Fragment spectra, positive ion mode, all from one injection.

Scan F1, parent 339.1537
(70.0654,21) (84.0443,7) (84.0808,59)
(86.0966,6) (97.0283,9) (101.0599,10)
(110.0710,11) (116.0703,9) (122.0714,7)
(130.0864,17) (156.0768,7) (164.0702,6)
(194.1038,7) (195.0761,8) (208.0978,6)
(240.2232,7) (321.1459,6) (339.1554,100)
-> Best ion formula, uncertain: C16H23N2O6+. A better scan would help confirm this. Estimated probability 0.72. Retention time: 0.5 min.
Fragment ions: m/z 339.1554 C16H23N2O6+ (precursor); m/z 195.0761 C9H11N2O3+; m/z 164.0702 C9H10NO2+; m/z 130.0864 C6H12NO2+; m/z 116.0703 C5H10NO2+; m/z 101.0599 C5H9O2+; m/z 97.0283 C5H5O2+; m/z 86.0966 C5H12N+; m/z 84.0808 C5H10N+; m/z 84.0443 C4H6NO+; m/z 70.0654 C4H8N+

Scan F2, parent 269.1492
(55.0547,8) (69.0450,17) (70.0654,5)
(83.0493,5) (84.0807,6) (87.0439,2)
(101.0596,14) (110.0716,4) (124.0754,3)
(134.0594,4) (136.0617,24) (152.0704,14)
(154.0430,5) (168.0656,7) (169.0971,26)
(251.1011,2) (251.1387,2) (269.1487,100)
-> Tentatively Cc1ncc(CO)c(CNC(C(=O)O)C(C)C)c1O (C13H20N2O4, [M+H]+). A better scan would help confirm this. Estimated probability 0.51. Retention time: 0.5 min.
Ranked candidates for C13H20N2O4 [M+H]+: 0.51 Cc1ncc(CO)c(CNC(C(=O)O)C(C)C)c1O; 0.49 something else
Fragment ions: m/z 269.1487 C13H21N2O4+ (precursor); m/z 251.1387 C13H19N2O3+ loss of H2O; m/z 169.0971 C8H13N2O2+; m/z 168.0656 C8H10NO3+; m/z 152.0704 C8H10NO2+; m/z 134.0594 C8H8NO+; m/z 124.0754 C7H10NO+; m/z 101.0596 C5H9O2+; m/z 87.0439 C4H7O2+; m/z 84.0807 C5H10N+; m/z 83.0493 C5H7O+; m/z 70.0654 C4H8N+; m/z 69.0450 C3H5N2+; m/z 55.0547 C4H7+

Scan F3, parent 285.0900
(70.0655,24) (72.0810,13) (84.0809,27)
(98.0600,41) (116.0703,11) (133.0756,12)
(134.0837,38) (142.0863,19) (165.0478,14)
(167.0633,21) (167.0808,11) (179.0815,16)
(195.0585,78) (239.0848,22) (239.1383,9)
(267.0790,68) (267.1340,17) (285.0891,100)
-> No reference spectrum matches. Formula candidates: C12H17N2O4S+, score 0.89. The first would be C12H16N2O4S as [M+H]+. Under C12H17N2O4S+: fragments: 267.0790 C12H15N2O3S+, 239.0848 C11H15N2O2S+, 195.0585 C9H11N2OS+, 179.0815 C9H11N2O2+, 167.0808 C8H11N2O2+, 167.0633 C8H11N2S+, 165.0478 C8H9N2S+, 142.0863 C7H12NO2+, 133.0756 C8H9N2+, 116.0703 C5H10NO2+, 98.0600 C5H8NO+, 84.0809 C5H10N+, 72.0810 C4H10N+, 70.0655 C4H8N+. Neutral losses: H2O to 267.0790, CH2O2 to 239.0848. Retention time: 0.5 min.

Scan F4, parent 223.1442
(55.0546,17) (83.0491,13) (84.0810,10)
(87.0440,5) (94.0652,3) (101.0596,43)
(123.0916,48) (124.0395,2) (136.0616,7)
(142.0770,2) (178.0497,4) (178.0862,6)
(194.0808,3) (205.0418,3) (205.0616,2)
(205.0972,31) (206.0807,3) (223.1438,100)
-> Best ion formula, uncertain: C12H19N2O2+. Estimated probability 0.64. Retention time: 0.5 min.
Fragment ions: m/z 223.1438 C12H19N2O2+ (precursor); m/z 178.0862 C10H12NO2+ loss of C2H7N; m/z 124.0395 C6H6NO2+ loss of C6H13N; m/z 123.0916 C7H11N2+; m/z 101.0596 C5H9O2+; m/z 94.0652 C6H8N+; m/z 87.0440 C4H7O2+; m/z 84.0810 C5H10N+; m/z 83.0491 C5H7O+; m/z 55.0546 C4H7+

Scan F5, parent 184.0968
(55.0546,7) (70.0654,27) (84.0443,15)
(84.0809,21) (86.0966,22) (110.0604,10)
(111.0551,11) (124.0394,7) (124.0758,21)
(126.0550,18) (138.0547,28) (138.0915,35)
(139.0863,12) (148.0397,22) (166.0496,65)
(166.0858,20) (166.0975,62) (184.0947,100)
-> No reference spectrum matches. No formula scored well. Neutral losses: H2O to 166.0858, CH2O2 to 138.0915, C2H6O to 138.0547, C2H4O2 to 124.0758. Small ions: 139.0863 C7H11N2O+, 138.0915 C8H12NO+, 138.0547 C7H8NO2+, 126.0550 C6H8NO2+, 124.0758 C7H10NO+, 124.0394 C6H6NO2+, 111.0551 C5H7N2O+, 110.0604 C6H8NO+, 86.0966 C5H12N+, 84.0809 C5H10N+, 84.0443 C4H6NO+, 70.0654 C4H8N+, 55.0546 C4H7+. Often a marker: 86.0966 (leucine or isoleucine immonium), 84.0809 (lysine or pipecolate immonium), 84.0443 (glutamate or glutamine fragment); isomers are possible. Retention time: 0.5 min.

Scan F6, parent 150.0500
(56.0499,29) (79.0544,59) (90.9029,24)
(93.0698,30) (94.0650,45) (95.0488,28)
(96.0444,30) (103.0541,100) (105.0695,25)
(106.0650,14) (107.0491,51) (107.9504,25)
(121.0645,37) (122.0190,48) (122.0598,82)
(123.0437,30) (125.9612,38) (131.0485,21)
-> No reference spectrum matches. No formula scored well. Neutral losses: C2H4 to 122.0190. Small ions: 105.0695 C8H9+, 103.0541 C8H7+, 79.0544 C6H7+. Retention time: 0.5 min.

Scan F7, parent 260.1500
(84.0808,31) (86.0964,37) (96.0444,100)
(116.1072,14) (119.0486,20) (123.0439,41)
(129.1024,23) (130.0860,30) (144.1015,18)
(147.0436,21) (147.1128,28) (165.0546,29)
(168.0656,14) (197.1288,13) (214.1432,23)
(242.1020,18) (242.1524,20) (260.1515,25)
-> Best ion formula, uncertain: C12H22NO5+. A better scan would help confirm this. Estimated probability 0.56. Retention time: 0.5 min.
Fragment ions: m/z 260.1515 C12H22NO5+ (precursor); m/z 214.1432 C11H20NO3+ loss of CH2O2; m/z 165.0546 C9H9O3+ loss of C3H13NO2; m/z 147.0436 C9H7O2+; m/z 144.1015 C7H14NO2+; m/z 130.0860 C6H12NO2+; m/z 123.0439 C7H7O2+; m/z 119.0486 C8H7O+; m/z 116.1072 C6H14NO+; m/z 96.0444 C5H6NO+; m/z 86.0964 C5H12N+; m/z 84.0808 C5H10N+

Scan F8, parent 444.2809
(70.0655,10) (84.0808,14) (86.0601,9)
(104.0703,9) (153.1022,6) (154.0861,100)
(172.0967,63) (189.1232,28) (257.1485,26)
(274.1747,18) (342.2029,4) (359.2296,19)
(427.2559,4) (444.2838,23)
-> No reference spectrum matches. Formula candidates: C20H38N5O6+, score 0.49. Small ions: 172.0967 C8H14NO3+, 154.0861 C8H12NO2+, 153.1022 C8H13N2O+, 104.0703 C4H10NO2+, 86.0601 C4H8NO+, 84.0808 C5H10N+, 70.0655 C4H8N+. Retention time: 0.5 min.

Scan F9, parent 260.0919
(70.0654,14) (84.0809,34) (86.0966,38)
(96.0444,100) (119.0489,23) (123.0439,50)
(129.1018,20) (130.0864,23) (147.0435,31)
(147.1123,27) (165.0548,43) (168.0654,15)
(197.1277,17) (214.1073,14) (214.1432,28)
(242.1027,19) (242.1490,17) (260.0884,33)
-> Best ion formula, uncertain: C14H14NO4+. Estimated probability 0.56. Retention time: 0.5 min.
Ranked candidates for C14H14NO4 [M]+: 0.12 O=C(O)C(Cc1ccc(O)cc1)[n+]1cccc(O)c1 (in silico); 0.88 something else
Fragment ions: m/z 260.0884 C14H14NO4+ (precursor); m/z 168.0654 C8H10NO3+ loss of C6H4O; m/z 165.0548 C9H9O3+ loss of C5H5NO; m/z 147.0435 C9H7O2+; m/z 123.0439 C7H7O2+; m/z 119.0489 C8H7O+; m/z 96.0444 C5H6NO+; m/z 70.0654 C4H8N+

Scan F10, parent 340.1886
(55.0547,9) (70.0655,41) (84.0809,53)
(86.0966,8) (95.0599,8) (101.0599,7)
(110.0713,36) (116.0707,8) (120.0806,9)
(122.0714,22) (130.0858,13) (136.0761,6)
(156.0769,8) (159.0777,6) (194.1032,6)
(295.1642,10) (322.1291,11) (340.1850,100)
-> Best ion formula, uncertain: C16H26N3O5+. Estimated probability 0.75. Retention time: 0.5 min.
Fragment ions: m/z 340.1850 C16H26N3O5+ (precursor); m/z 295.1642 C15H23N2O4+ loss of CH3NO; m/z 156.0769 C6H10N3O2+; m/z 136.0761 C8H10NO+; m/z 130.0858 C6H12NO2+; m/z 122.0714 C6H8N3+; m/z 120.0806 C8H10N+; m/z 116.0707 C5H10NO2+; m/z 110.0713 C5H8N3+; m/z 101.0599 C5H9O2+; m/z 95.0599 C5H7N2+; m/z 86.0966 C5H12N+; m/z 84.0809 C5H10N+; m/z 70.0655 C4H8N+; m/z 55.0547 C4H7+

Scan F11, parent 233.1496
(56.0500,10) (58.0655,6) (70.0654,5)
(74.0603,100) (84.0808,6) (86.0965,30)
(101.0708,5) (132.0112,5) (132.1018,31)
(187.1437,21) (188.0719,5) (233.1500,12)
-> C10H21N2O4+; most likely C10H20N2O4 as [M+H]+. No structure assigned. Estimated probability 0.98. Retention time: 0.5 min.
Ranked candidates for C10H20N2O4 [M+H]+: 0.30 Threonylleucine, CC(C)CC(NC(=O)C(N)C(C)O)C(=O)O; 0.10 Thr-Ile, CCC(C)C(NC(=O)C(N)C(C)O)C(=O)O; 0.60 something else
Fragment ions: m/z 233.1500 C10H21N2O4+ (precursor); m/z 187.1437 C9H19N2O2+ loss of CH2O2; m/z 132.1018 C6H14NO2+; m/z 101.0708 C4H9N2O+; m/z 86.0965 C5H12N+; m/z 84.0808 C5H10N+; m/z 74.0603 C3H8NO+; m/z 70.0654 C4H8N+; m/z 58.0655 C3H8N+; m/z 56.0500 C3H6N+

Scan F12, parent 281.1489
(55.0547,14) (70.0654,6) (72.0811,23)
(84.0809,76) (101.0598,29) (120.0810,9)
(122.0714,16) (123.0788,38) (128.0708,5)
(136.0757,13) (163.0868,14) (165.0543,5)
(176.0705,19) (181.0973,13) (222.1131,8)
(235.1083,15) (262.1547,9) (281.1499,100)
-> Best ion formula, uncertain: C14H21N2O4+. Estimated probability 0.59. Retention time: 0.5 min.
Ranked candidates for C14H20N2O4 [M+H]+: 0.21 2-(5-aminopentanoylamino)-3-(4-hydroxyphenyl)propanoic acid, NCCCCC(=O)NC(Cc1ccc(O)cc1)C(=O)O; 0.15 Val-Tyr, CC(C)C(N)C(=O)NC(Cc1ccc(O)cc1)C(=O)O; 0.64 something else
Fragment ions: m/z 281.1499 C14H21N2O4+ (precursor); m/z 235.1083 C12H15N2O3+ loss of C2H6O; m/z 222.1131 C12H16NO3+ loss of C2H5NO; m/z 181.0973 C9H13N2O2+; m/z 176.0705 C10H10NO2+; m/z 165.0543 C9H9O3+; m/z 163.0868 C9H11N2O+; m/z 136.0757 C8H10NO+; m/z 128.0708 C6H10NO2+; m/z 120.0810 C8H10N+; m/z 101.0598 C5H9O2+; m/z 84.0809 C5H10N+; m/z 72.0811 C4H10N+; m/z 70.0654 C4H8N+; m/z 55.0547 C4H7+

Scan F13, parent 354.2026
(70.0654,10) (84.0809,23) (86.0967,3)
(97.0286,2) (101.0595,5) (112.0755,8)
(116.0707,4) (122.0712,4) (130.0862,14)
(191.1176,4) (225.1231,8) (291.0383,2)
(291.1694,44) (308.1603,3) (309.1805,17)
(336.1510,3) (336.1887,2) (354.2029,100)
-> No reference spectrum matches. Formula candidates: C17H28N3O5+, score 0.69. The first would be C17H27N3O5 as [M+H]+. Under C17H28N3O5+: peaks explained: 309.1805 C16H25N2O4+, 308.1603 C15H22N3O4+, 291.1694 C16H23N2O3+, 225.1231 C11H17N2O3+, 191.1176 C11H15N2O+, 130.0862 C6H12NO2+, 122.0712 C6H8N3+, 116.0707 C5H10NO2+, 112.0755 C6H10NO+, 101.0595 C5H9O2+, 97.0286 C5H5O2+, 86.0967 C5H12N+, 84.0809 C5H10N+, 70.0654 C4H8N+. Neutral losses: CH3NO to 309.1805. Retention time: 0.6 min.

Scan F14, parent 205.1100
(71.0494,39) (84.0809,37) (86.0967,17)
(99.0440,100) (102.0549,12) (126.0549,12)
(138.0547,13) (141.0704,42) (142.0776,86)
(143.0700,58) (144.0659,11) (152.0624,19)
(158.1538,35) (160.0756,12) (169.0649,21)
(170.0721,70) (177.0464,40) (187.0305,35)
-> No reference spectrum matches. No formula scored well. Neutral losses: H2O + NH3 to 170.0721. Small ions: 138.0547 C7H8NO2+, 126.0549 C6H8NO2+, 86.0967 C5H12N+, 84.0809 C5H10N+, 71.0494 C4H7O+. Often a marker: 86.0967 (leucine or isoleucine immonium), 84.0809 (lysine or pipecolate immonium); isomers are possible. Retention time: 0.6 min.

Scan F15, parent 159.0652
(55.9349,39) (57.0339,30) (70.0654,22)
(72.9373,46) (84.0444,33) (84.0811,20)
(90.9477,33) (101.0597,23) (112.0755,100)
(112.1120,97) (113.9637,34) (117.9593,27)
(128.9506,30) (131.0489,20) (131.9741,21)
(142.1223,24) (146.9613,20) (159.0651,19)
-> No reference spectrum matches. No formula scored well. Small ions: 101.0597 C5H9O2+, 84.0444 C4H6NO+, 57.0339 C3H5O+. Often a marker: 84.0444 (glutamate or glutamine fragment); isomers are possible. Retention time: 0.6 min.

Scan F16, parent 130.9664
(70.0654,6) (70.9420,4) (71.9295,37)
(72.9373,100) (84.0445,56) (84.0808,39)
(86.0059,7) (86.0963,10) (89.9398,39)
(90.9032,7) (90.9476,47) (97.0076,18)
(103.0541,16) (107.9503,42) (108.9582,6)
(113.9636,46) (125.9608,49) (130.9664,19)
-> Likely inorganic or metal-containing ion. Estimated probability 0.80. Retention time: 0.6 min.

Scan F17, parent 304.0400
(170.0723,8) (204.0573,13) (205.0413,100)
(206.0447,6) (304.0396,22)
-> Probably not a sample metabolite as such: calcium adduct ion, CaC17H12O3+. Estimated probability 0.53. Retention time: 0.6 min.

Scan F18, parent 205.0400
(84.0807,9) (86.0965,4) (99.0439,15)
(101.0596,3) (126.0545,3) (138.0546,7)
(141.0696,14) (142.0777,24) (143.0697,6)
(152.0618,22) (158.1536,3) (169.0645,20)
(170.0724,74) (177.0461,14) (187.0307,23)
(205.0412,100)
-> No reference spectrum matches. No formula scored well. Neutral losses: H2O to 187.0307, CO to 177.0461, HCl to 169.0645. Small ions: 141.0696 C11H9+. Retention time: 0.6 min.

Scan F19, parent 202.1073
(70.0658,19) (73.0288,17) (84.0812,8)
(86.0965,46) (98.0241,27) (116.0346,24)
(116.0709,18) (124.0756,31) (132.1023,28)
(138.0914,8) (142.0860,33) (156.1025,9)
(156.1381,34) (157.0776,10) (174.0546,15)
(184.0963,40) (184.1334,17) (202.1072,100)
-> Likely pantothenic acid, CC(C)(CO)C(O)C(=O)NCCC(=O)O (C9H17NO5, [M+H-H2O]+). Estimated probability 0.81. Retention time: 0.6 min.
Ranked candidates for C9H17NO5 [M+H-H2O]+: 0.81 pantothenic acid, CC(C)(CO)C(O)C(=O)NCCC(=O)O; 0.19 something else
Fragment ions: m/z 202.1072 C9H16NO4+ (precursor); m/z 184.0963 C9H14NO3+ loss of H2O; m/z 156.1025 C8H14NO2+ loss of CH2O2; m/z 142.0860 C7H12NO2+ loss of C2H4O2; m/z 138.0914 C8H12NO+ loss of CH2O2 + H2O; m/z 132.1023 C6H14NO2+ loss of C3H2O2; m/z 124.0756 C7H10NO+ loss of C2H6O3; m/z 116.0709 C5H10NO2+ loss of C4H6O2; m/z 116.0346 C4H6NO3+ (*C(=O)NCCC(=O)O); m/z 98.0241 C4H4NO2+; m/z 86.0965 C5H12N+; m/z 84.0812 C5H10N+; m/z 73.0288 C3H5O2+; m/z 70.0658 C4H8N+

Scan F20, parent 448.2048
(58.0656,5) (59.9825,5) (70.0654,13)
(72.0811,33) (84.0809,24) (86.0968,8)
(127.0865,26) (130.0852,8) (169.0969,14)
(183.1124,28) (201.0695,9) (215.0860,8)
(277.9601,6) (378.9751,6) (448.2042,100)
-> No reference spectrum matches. Formula candidates: C26H30N3O2S+, score 0.46. Small ions: 169.0969 C8H13N2O2+, 127.0865 C6H11N2O+, 86.0968 C5H12N+, 84.0809 C5H10N+, 72.0811 C4H10N+, 70.0654 C4H8N+, 58.0656 C3H8N+. Often a marker: 86.0968 (leucine or isoleucine immonium), 84.0809 (lysine or pipecolate immonium), 70.0654 (proline immonium); isomers are possible. Retention time: 0.6 min.

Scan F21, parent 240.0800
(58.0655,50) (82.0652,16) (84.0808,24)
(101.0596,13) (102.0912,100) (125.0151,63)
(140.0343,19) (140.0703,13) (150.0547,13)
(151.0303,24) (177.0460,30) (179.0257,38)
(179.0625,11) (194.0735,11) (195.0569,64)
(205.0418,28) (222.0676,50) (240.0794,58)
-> Probably not a sample metabolite as such: calcium adduct ion, CaC12H17ONa+. Estimated probability 0.58. Retention time: 0.6 min.

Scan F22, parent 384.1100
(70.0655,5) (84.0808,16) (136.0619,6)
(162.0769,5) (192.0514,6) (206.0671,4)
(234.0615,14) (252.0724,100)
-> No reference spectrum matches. No formula scored well. Small ions: 136.0619 C5H6N5+, 84.0808 C5H10N+, 70.0655 C4H8N+. Often a marker: 84.0808 (lysine or pipecolate immonium); isomers are possible. Retention time: 0.6 min.

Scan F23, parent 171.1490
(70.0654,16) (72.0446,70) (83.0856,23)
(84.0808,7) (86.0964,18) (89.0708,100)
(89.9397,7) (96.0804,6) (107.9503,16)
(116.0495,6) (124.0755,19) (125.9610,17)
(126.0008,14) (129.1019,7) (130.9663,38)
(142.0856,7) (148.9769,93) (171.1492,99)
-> Tentatively 3-Cyclohexyl-1,1-dimethylurea, CN(C)C(=O)NC1CCCCC1 (C9H18N2O, [M+H]+). Estimated probability 0.57. Retention time: 0.6 min.
Ranked candidates for C9H18N2O [M+H]+: 0.57 3-Cyclohexyl-1,1-dimethylurea, CN(C)C(=O)NC1CCCCC1; 0.43 something else
Fragment ions: m/z 171.1492 C9H19N2O+ (precursor); m/z 129.1019 C6H13N2O+ loss of C3H6; m/z 96.0804 C6H10N+ loss of C3H9NO; m/z 89.0708 C3H9N2O+ loss of C6H10; m/z 86.0964 C5H12N+ loss of C4H7NO; m/z 84.0808 C5H10N+ loss of C4H9NO; m/z 83.0856 C6H11+ loss of C3H8N2O; m/z 72.0446 C3H6NO+ loss of C6H13N; m/z 70.0654 C4H8N+

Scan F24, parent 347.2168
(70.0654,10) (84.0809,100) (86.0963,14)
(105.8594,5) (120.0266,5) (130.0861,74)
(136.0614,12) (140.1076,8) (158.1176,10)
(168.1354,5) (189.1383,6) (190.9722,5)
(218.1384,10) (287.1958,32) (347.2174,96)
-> C16H31N2O6+; most likely C16H30N2O6 as [M+H]+. No structure assigned. Likely class: Carboxylic acids and derivatives. Estimated probability 0.71. Retention time: 0.6 min.
Fragment ions: m/z 347.2174 C16H31N2O6+ (precursor); m/z 287.1958 C14H27N2O4+ loss of C2H4O2; m/z 218.1384 C10H20NO4+; m/z 189.1383 C12H17N2+; m/z 158.1176 C8H16NO2+; m/z 140.1076 C8H14NO+; m/z 130.0861 C6H12NO2+; m/z 86.0963 C5H12N+; m/z 84.0809 C5H10N+; m/z 70.0654 C4H8N+

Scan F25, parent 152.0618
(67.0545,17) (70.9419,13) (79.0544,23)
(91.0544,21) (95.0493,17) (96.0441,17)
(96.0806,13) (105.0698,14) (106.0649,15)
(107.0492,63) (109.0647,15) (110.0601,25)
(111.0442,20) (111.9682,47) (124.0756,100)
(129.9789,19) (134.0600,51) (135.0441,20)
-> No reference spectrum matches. No formula scored well. Retention time: 0.6 min.

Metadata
Organism or sample type: Mus musculus
Acquired on: Q Exactive
Time: surgery
Strain: C57BL/6N
Material: stool
Extract: methanol-water (1:1)
Treatment: BBS (control)
Latitude and longitude as deposited: 42.06 N, 87.67 W
Method: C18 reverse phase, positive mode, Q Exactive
Sleep: ad libitum
Study: ONR Primary - Stool
